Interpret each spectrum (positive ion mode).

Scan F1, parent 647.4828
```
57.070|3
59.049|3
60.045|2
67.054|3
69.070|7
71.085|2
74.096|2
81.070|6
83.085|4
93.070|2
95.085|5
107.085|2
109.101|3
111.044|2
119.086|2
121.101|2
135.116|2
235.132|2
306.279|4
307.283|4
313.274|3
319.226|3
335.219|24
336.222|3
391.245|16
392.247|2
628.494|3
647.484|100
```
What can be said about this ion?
Ion formula probably C37H68NaO7+. RT 589 s.
Assigned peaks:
m/z 57.070 C4H9+
m/z 59.049 C3H7O+
m/z 67.054 C5H7+
m/z 69.070 C5H9+
m/z 71.085 C5H11+
m/z 81.070 C6H9+
m/z 83.085 C6H11+
m/z 93.070 C7H9+
m/z 95.085 C7H11+
m/z 107.085 C8H11+
m/z 109.101 C8H13+
m/z 111.044 C6H7O2+
m/z 119.086 C9H11+
m/z 135.116 C10H15+
m/z 235.132 C14H19O3+
m/z 313.274 C19H37O3+
m/z 319.226 C20H31O3+
m/z 335.219 C18H32NaO4+
m/z 391.245 C21H36NaO5+
m/z 647.484 C37H68NaO7+ precursor

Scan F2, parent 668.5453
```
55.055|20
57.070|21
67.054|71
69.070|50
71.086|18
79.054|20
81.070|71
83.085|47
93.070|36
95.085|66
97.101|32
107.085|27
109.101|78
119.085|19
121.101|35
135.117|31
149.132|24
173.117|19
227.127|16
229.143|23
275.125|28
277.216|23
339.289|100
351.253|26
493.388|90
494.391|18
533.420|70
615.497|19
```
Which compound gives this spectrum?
Ion formula probably C39H74NO7+. RT 589 s.
Assigned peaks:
m/z 55.055 C4H7+
m/z 57.070 C4H9+
m/z 67.054 C5H7+
m/z 69.070 C5H9+
m/z 71.086 C5H11+
m/z 79.054 C6H7+
m/z 81.070 C6H9+
m/z 83.085 C6H11+
m/z 93.070 C7H9+
m/z 95.085 C7H11+
m/z 97.101 C7H13+
m/z 107.085 C8H11+
m/z 109.101 C8H13+
m/z 119.085 C9H11+
m/z 135.117 C10H15+
m/z 149.132 C11H17+
m/z 173.117 C9H17O3+
m/z 227.127 C12H19O4+
m/z 229.143 C12H21O4+
m/z 277.216 C18H29O2+
m/z 339.289 C21H39O3+
m/z 351.253 C21H35O4+
m/z 493.388 C30H53O5+
m/z 615.497 C39H67O5+

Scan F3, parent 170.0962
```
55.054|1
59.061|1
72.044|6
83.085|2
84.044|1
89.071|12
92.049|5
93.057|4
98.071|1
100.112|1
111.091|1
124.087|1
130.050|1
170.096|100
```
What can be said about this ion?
Ion formula C12H12N+; adduct and structure open. RT 588 s.

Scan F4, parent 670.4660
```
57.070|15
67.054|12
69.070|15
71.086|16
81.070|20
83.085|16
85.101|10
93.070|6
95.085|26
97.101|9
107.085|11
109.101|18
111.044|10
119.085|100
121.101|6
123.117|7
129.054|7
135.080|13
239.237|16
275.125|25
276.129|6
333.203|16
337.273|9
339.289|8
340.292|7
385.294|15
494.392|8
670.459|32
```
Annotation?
Ion C40H64NO7+, likely [M+NH4]+ of C40H60O7; structure open. This scan alone may not settle the call. (p = 0.71). RT 588 s.
Assigned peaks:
m/z 57.070 C4H9+
m/z 67.054 C5H7+
m/z 69.070 C5H9+
m/z 71.086 C5H11+
m/z 81.070 C6H9+
m/z 83.085 C6H11+
m/z 85.101 C6H13+
m/z 93.070 C7H9+
m/z 95.085 C7H11+
m/z 97.101 C7H13+
m/z 107.085 C8H11+
m/z 109.101 C8H13+
m/z 111.044 C6H7O2+
m/z 119.085 C9H11+
m/z 123.117 C9H15+
m/z 129.054 C6H9O3+
m/z 135.080 C9H11O+
m/z 239.237 C16H31O+
m/z 337.273 C21H37O3+
m/z 339.289 C21H39O3+
m/z 385.294 C22H41O5+

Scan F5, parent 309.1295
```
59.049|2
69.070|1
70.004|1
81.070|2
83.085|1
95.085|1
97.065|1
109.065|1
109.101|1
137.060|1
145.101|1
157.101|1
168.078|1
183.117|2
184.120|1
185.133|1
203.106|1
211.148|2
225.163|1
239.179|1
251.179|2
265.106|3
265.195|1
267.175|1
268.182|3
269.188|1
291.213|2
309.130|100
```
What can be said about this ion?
Ion formula probably C14H22NaO6+. This scan alone may not settle the call. RT 592 s.

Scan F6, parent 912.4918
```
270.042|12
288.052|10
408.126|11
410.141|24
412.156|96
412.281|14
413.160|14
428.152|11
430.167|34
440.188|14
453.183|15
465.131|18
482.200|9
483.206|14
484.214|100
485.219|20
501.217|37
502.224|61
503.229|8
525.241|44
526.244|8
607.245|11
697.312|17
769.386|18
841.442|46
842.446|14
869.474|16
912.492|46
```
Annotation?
Ion formula probably C46H74NO17+. This ion alone may not settle the call. (p = 0.55). RT 595 s.
Assigned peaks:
m/z 408.126 C16H24O12+•
m/z 410.141 C16H26O12+•
m/z 412.281 C23H40O6+•
m/z 483.206 C20H35O13+
m/z 501.217 C20H37O14+
m/z 525.241 C22H39NO13+•
m/z 607.245 C26H41NO15+•
m/z 697.312 C30H51NO17+•
m/z 769.386 C38H59NO15+•
m/z 841.442 C42H67NO16+•
m/z 869.474 C44H71NO16+•
m/z 912.492 C46H74NO17+ precursor

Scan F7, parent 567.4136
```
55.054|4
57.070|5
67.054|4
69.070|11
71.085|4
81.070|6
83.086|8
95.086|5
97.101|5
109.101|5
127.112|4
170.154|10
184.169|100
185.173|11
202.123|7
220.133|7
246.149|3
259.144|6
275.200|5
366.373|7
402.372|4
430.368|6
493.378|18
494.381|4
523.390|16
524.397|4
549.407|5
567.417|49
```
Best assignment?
Small ions: 170.154 C10H20NO+, 97.101 C7H13+, 95.086 C7H11+, 83.086 C6H11+, 81.070 C6H9+, 69.070 C5H9+. RT 593 s.

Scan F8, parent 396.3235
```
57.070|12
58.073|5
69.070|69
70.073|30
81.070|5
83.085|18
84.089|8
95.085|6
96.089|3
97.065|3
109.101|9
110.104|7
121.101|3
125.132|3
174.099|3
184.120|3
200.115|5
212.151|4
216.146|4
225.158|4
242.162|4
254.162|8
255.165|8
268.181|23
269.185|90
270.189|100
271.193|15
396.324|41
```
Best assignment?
Small ions: 109.101 C8H13+, 95.085 C7H11+, 83.085 C6H11+, 81.070 C6H9+, 69.070 C5H9+, 57.070 C4H9+. RT 593 s.

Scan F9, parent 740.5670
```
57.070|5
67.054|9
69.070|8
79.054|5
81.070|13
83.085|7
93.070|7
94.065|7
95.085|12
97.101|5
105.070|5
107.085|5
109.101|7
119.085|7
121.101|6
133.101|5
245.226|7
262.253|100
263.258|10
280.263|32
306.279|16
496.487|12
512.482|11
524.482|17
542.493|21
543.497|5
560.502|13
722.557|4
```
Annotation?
Likely the lipid HexCer 36:3;O3 (C42H77NO9, [M+H]+). (p = 0.83). RT 587 s.
Assigned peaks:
m/z 57.070 C4H9+
m/z 67.054 C5H7+
m/z 69.070 C5H9+
m/z 79.054 C6H7+
m/z 81.070 C6H9+
m/z 83.085 C6H11+
m/z 93.070 C7H9+
m/z 94.065 C6H8N+
m/z 95.085 C7H11+
m/z 97.101 C7H13+
m/z 105.070 C8H9+
m/z 107.085 C8H11+
m/z 109.101 C8H13+
m/z 119.085 C9H11+
m/z 133.101 C10H13+
m/z 245.226 C18H29+
m/z 262.253 C18H32N+
m/z 280.263 C18H34NO+
m/z 306.279 C20H36NO+
m/z 496.487 C35H62N+
m/z 512.482 C35H62NO+
m/z 542.493 C36H64NO2+
m/z 560.502 C36H66NO3+
m/z 722.557 C42H76NO8+

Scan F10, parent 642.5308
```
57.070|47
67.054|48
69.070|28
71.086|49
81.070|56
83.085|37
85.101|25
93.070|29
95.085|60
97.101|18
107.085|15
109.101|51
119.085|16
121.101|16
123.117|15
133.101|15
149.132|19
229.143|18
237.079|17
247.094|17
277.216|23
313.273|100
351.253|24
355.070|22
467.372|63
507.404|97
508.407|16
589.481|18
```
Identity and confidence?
Ion formula probably C37H72NO7+. (p = 0.69). RT 588 s.
Assigned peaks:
m/z 57.070 C4H9+
m/z 67.054 C5H7+
m/z 69.070 C5H9+
m/z 71.086 C5H11+
m/z 81.070 C6H9+
m/z 83.085 C6H11+
m/z 85.101 C6H13+
m/z 93.070 C7H9+
m/z 95.085 C7H11+
m/z 97.101 C7H13+
m/z 107.085 C8H11+
m/z 109.101 C8H13+
m/z 119.085 C9H11+
m/z 123.117 C9H15+
m/z 133.101 C10H13+
m/z 149.132 C11H17+
m/z 229.143 C12H21O4+
m/z 277.216 C18H29O2+
m/z 313.273 C19H37O3+
m/z 351.253 C21H35O4+
m/z 467.372 C28H51O5+
m/z 589.481 C37H65O5+

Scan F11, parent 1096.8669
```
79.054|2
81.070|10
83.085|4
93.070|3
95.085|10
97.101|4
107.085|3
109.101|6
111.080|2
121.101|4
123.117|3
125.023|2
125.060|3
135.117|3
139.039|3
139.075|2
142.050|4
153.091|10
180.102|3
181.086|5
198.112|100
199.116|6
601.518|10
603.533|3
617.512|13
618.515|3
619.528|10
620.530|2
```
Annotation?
Small ions: 109.101 C8H13+, 95.085 C7H11+, 81.070 C6H9+. RT 594 s.

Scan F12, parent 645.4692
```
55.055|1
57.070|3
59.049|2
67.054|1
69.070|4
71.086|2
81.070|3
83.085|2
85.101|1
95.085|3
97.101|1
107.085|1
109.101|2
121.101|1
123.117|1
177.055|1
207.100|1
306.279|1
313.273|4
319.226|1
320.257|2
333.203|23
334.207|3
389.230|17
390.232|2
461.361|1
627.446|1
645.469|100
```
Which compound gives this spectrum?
Ion formula probably C37H66NaO7+. (p = 0.68). RT 594 s.
Assigned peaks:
m/z 55.055 C4H7+
m/z 57.070 C4H9+
m/z 59.049 C3H7O+
m/z 67.054 C5H7+
m/z 69.070 C5H9+
m/z 71.086 C5H11+
m/z 81.070 C6H9+
m/z 83.085 C6H11+
m/z 85.101 C6H13+
m/z 95.085 C7H11+
m/z 97.101 C7H13+
m/z 107.085 C8H11+
m/z 109.101 C8H13+
m/z 123.117 C9H15+
m/z 177.055 C10H9O3+
m/z 313.273 C19H37O3+
m/z 319.226 C20H31O3+
m/z 333.203 C18H30NaO4+
m/z 389.230 C21H34NaO5+
m/z 461.361 C29H49O4+
m/z 645.469 C37H66NaO7+ precursor

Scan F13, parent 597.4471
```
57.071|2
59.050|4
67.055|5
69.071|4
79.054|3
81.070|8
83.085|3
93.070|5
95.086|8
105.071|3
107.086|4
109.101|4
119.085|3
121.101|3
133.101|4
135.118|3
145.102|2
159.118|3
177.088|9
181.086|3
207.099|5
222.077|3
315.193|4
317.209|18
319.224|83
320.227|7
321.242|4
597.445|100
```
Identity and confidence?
Ion formula probably C36H62NaO5+. This scan alone may not settle the call. (p = 0.68). RT 592 s.
Assigned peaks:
m/z 59.050 C3H7O+
m/z 67.055 C5H7+
m/z 69.071 C5H9+
m/z 81.070 C6H9+
m/z 93.070 C7H9+
m/z 95.086 C7H11+
m/z 107.086 C8H11+
m/z 109.101 C8H13+
m/z 133.101 C10H13+
m/z 177.088 C9H14NaO2+
m/z 181.086 C10H13O3+
m/z 207.099 C10H16NaO3+
m/z 315.193 C18H28NaO3+
m/z 317.209 C18H30NaO3+
m/z 319.224 C18H32NaO3+
m/z 321.242 C20H33O3+
m/z 597.445 C36H62NaO5+ precursor

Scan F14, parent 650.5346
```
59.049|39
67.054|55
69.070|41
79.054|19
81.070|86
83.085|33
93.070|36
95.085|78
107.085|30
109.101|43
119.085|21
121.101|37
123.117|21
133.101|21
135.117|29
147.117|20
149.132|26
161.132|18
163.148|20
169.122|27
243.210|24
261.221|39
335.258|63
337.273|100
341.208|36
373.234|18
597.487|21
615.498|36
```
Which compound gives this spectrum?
Ion formula probably C39H72NO6+. RT 591 s.
Assigned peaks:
m/z 59.049 C3H7O+
m/z 67.054 C5H7+
m/z 69.070 C5H9+
m/z 79.054 C6H7+
m/z 81.070 C6H9+
m/z 83.085 C6H11+
m/z 93.070 C7H9+
m/z 95.085 C7H11+
m/z 107.085 C8H11+
m/z 109.101 C8H13+
m/z 119.085 C9H11+
m/z 123.117 C9H15+
m/z 133.101 C10H13+
m/z 135.117 C10H15+
m/z 147.117 C11H15+
m/z 149.132 C11H17+
m/z 161.132 C12H17+
m/z 163.148 C12H19+
m/z 169.122 C10H17O2+
m/z 243.210 C18H27+
m/z 261.221 C18H29O+
m/z 335.258 C21H35O3+
m/z 337.273 C21H37O3+
m/z 597.487 C39H65O4+
m/z 615.498 C39H67O5+

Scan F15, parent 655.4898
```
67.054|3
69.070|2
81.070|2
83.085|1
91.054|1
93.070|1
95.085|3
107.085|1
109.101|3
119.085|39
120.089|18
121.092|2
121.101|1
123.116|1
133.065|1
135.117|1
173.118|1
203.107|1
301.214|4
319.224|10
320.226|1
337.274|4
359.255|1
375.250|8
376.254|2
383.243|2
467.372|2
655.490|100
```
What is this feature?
Ion formula probably C39H68NaO6+. RT 593 s.
Assigned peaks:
m/z 67.054 C5H7+
m/z 81.070 C6H9+
m/z 95.085 C7H11+
m/z 109.101 C8H13+
m/z 119.085 C9H11+
m/z 301.214 C18H30NaO2+
m/z 319.224 C18H32NaO3+
m/z 337.274 C21H37O3+
m/z 375.250 C21H36NaO4+
m/z 383.243 C21H35O6+
m/z 467.372 C28H51O5+
m/z 655.490 C39H68NaO6+ precursor

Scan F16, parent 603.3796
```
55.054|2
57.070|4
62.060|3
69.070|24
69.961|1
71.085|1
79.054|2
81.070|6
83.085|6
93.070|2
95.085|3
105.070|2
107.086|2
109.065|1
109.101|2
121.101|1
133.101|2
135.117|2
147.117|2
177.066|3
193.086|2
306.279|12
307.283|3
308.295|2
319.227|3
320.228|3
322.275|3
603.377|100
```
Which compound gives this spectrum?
Small ions: 147.117 C11H15+, 135.117 C10H15+, 133.101 C10H13+, 109.101 C8H13+, 109.065 C7H9O+, 107.086 C8H11+, 105.070 C8H9+, 95.085 C7H11+, 93.070 C7H9+, 83.085 C6H11+, 81.070 C6H9+, 79.054 C6H7+, 71.085 C5H11+, 69.070 C5H9+, 62.060 C2H8NO+, 57.070 C4H9+, 55.054 C4H7+. RT 594 s.

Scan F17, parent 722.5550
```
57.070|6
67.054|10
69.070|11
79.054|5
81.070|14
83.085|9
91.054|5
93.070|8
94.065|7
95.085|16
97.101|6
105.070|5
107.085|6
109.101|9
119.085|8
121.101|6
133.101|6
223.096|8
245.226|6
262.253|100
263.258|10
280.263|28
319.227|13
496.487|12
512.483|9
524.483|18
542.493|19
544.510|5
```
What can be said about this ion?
Tentatively the lipid HexCer 36:4;O2 (C42H75NO8, [M+H]+). (p = 0.55). RT 589 s.
Assigned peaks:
m/z 57.070 C4H9+
m/z 67.054 C5H7+
m/z 69.070 C5H9+
m/z 79.054 C6H7+
m/z 81.070 C6H9+
m/z 83.085 C6H11+
m/z 91.054 C7H7+
m/z 93.070 C7H9+
m/z 94.065 C6H8N+
m/z 95.085 C7H11+
m/z 97.101 C7H13+
m/z 105.070 C8H9+
m/z 107.085 C8H11+
m/z 109.101 C8H13+
m/z 119.085 C9H11+
m/z 133.101 C10H13+
m/z 223.096 C12H15O4+
m/z 245.226 C18H29+
m/z 262.253 C18H32N+
m/z 280.263 C18H34NO+
m/z 319.227 C20H31O3+
m/z 496.487 C35H62N+
m/z 512.483 C35H62NO+
m/z 524.483 C36H62NO+
m/z 542.493 C36H64NO2+

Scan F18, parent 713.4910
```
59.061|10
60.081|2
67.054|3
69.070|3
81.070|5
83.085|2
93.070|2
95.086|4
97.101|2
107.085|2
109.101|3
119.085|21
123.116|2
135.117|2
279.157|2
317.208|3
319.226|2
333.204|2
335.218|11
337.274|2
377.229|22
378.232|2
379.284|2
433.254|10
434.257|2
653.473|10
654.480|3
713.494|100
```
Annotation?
Small ions: 135.117 C10H15+, 123.116 C9H15+, 119.085 C9H11+, 109.101 C8H13+, 107.085 C8H11+, 97.101 C7H13+, 95.086 C7H11+, 93.070 C7H9+, 83.085 C6H11+, 81.070 C6H9+, 69.070 C5H9+, 67.054 C5H7+, 60.081 C3H10N+, 59.061 C2H7N2+. RT 592 s.

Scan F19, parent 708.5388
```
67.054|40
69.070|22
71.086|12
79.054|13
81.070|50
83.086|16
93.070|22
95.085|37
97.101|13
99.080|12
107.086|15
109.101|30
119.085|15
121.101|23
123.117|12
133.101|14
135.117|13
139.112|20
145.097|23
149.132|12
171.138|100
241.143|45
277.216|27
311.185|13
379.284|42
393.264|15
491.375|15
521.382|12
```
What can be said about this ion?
Ion formula probably C41H74NO8+. (p = 0.65). RT 592 s.
Assigned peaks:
m/z 67.054 C5H7+
m/z 69.070 C5H9+
m/z 71.086 C5H11+
m/z 79.054 C6H7+
m/z 81.070 C6H9+
m/z 83.086 C6H11+
m/z 93.070 C7H9+
m/z 95.085 C7H11+
m/z 97.101 C7H13+
m/z 99.080 C6H11O+
m/z 107.086 C8H11+
m/z 109.101 C8H13+
m/z 119.085 C9H11+
m/z 123.117 C9H15+
m/z 133.101 C10H13+
m/z 135.117 C10H15+
m/z 139.112 C9H15O+
m/z 149.132 C11H17+
m/z 171.138 C10H19O2+
m/z 241.143 C13H21O4+
m/z 277.216 C18H29O2+
m/z 311.185 C17H27O5+
m/z 379.284 C23H39O4+
m/z 393.264 C23H37O5+
m/z 521.382 C31H53O6+

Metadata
Sample origin: Alternaria
MS platform: Q Exactive
Preparation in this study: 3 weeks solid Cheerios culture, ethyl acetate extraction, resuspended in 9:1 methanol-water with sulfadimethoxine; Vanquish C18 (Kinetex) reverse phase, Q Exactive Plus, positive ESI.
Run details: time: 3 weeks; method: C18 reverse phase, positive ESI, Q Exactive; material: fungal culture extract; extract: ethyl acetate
Dataset: Chemical and Genetic Fungal Diversity
Accession: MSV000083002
